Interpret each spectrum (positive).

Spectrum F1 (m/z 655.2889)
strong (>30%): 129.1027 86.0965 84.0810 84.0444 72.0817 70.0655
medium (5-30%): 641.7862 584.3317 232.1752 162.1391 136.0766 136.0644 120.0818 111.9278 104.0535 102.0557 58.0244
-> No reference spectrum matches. No formula scored well. By mass alone: 136.0766 C8H10NO+, 120.0818 C8H10N+, 102.0557 C4H8NO2+, 86.0965 C5H12N+, 84.0810 C5H10N+, 84.0444 C4H6NO+, 72.0817 C4H10N+, 70.0655 C4H8N+. Often a marker: 86.0965 (leucine or isoleucine immonium), 84.0810 (lysine or pipecolate immonium), 84.0444 (glutamate or glutamine fragment); isomers are possible. RT = 3.1 min

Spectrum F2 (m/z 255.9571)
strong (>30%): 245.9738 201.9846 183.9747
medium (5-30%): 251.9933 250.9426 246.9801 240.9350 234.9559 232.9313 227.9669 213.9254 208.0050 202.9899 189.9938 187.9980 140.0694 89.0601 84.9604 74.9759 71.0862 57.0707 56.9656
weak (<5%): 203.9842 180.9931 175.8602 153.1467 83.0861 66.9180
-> Reads as inorganic or metal-containing ion. Estimated probability 0.80. RT = 1.6 min

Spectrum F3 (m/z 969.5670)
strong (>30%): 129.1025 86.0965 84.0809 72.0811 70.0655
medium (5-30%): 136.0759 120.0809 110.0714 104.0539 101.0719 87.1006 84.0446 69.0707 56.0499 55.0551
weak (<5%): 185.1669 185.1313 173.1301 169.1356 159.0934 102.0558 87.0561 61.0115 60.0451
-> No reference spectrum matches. No formula scored well. By mass alone: 120.0809 C8H10N+, 101.0719 C4H9N2O+, 86.0965 C5H12N+, 84.0809 C5H10N+, 84.0446 C4H6NO+, 72.0811 C4H10N+, 70.0655 C4H8N+, 69.0707 C5H9+, 56.0499 C3H6N+, 55.0551 C4H7+. Often a marker: 120.0809 (phenylalanine immonium), 86.0965 (leucine or isoleucine immonium), 84.0809 (lysine or pipecolate immonium); isomers are possible. RT = 4.7 min

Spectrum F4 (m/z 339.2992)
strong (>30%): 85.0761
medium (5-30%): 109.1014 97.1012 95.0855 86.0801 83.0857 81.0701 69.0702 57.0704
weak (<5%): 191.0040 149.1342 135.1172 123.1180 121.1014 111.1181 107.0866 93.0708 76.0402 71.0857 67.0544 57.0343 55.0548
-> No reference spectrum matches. Candidate ion formulas, none certain: C20H39N2O2+, score 0.29. By mass alone: 109.1014 C8H13+, 97.1012 C7H13+, 95.0855 C7H11+, 85.0761 C4H9N2+, 83.0857 C6H11+, 81.0701 C6H9+, 69.0702 C5H9+, 57.0704 C4H9+. RT = 5.7 min

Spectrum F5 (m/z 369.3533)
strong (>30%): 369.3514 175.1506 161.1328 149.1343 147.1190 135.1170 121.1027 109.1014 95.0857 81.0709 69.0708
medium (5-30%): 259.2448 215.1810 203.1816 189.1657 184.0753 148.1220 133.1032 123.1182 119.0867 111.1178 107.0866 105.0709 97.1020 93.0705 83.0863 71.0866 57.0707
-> Ion formula C27H45+; adduct and structure open. Likely class: Steroids and steroid derivatives. Estimated probability 1.00. RT = 6.9 min.
Peaks:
  369.3514 precursor
  215.1810 C16H23+
  161.1328 C12H17+
  135.1170 C10H15+
  119.0867 C9H11+
  111.1178 C8H15+
  109.1014 C8H13+
  107.0866 C8H11+
  105.0709 C8H9+
  97.1020 C7H13+
  95.0857 C7H11+
  93.0705 C7H9+
  83.0863 C6H11+
  81.0709 C6H9+
  71.0866 C5H11+
  69.0708 C5H9+
  57.0707 C4H9+

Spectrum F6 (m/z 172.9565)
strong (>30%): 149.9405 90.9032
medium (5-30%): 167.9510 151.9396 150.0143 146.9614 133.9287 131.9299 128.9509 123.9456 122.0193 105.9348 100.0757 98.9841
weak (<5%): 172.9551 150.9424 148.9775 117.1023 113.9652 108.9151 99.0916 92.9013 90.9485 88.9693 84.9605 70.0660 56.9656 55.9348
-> Reads as inorganic or metal-containing ion. Estimated probability 0.80. RT = 0.7 min

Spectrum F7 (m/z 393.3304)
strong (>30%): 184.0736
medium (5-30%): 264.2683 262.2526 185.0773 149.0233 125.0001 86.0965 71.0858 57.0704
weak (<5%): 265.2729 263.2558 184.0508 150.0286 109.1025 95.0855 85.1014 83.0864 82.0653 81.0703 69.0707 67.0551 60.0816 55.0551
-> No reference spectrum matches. No formula scored well. By mass alone: 86.0965 C5H12N+, 71.0858 C5H11+, 57.0704 C4H9+. RT = 5.3 min

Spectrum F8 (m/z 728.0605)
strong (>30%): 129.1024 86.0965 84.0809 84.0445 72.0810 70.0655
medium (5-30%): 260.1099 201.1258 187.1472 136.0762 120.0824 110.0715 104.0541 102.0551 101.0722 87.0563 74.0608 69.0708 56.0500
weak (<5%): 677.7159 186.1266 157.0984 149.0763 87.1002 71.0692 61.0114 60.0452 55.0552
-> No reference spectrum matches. No formula scored well. By mass alone: 102.0551 C4H8NO2+, 101.0722 C4H9N2O+, 87.0563 C3H7N2O+, 86.0965 C5H12N+, 84.0809 C5H10N+, 84.0445 C4H6NO+, 74.0608 C3H8NO+, 72.0810 C4H10N+, 70.0655 C4H8N+, 69.0708 C5H9+, 56.0500 C3H6N+. Often a marker: 86.0965 (leucine or isoleucine immonium), 84.0809 (lysine or pipecolate immonium), 84.0445 (glutamate or glutamine fragment); isomers are possible. RT = 3.2 min

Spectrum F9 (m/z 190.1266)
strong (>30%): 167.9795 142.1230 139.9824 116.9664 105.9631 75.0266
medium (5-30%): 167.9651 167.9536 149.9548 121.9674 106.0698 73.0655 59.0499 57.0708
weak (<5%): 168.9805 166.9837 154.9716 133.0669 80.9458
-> Tentative composition C9H20NOS+. The call may need more than this one scan. Much of the strong signal is not assigned to this ion. RT = 3.4 min

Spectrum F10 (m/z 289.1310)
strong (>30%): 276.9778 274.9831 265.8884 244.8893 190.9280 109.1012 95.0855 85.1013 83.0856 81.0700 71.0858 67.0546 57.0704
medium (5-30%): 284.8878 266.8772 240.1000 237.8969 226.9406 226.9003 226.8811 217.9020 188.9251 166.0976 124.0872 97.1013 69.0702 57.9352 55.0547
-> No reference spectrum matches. No formula scored well. By mass alone: 109.1012 C8H13+, 97.1013 C7H13+, 95.0855 C7H11+, 85.1013 C6H13+, 83.0856 C6H11+, 81.0700 C6H9+, 71.0858 C5H11+, 69.0702 C5H9+, 67.0546 C5H7+, 57.0704 C4H9+, 55.0547 C4H7+. RT = 7.8 min

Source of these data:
Source: Mus musculus
Instrument: Q-Exactive
Preparation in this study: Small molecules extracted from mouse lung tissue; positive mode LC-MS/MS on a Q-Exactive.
Sample: latitude and longitude as deposited: 32.84 N, 117.26 W; setting: In chamber; method: positive mode LC-MS/MS, Q-Exactive; treatment: intermittent hypoxia/hypercapnia (IHH); genotype: LDLR knockout; medium: high-fat diet; time: 6 weeks; material: lung tissue
Dataset: Mouse Lung Tissue Extract
Accession: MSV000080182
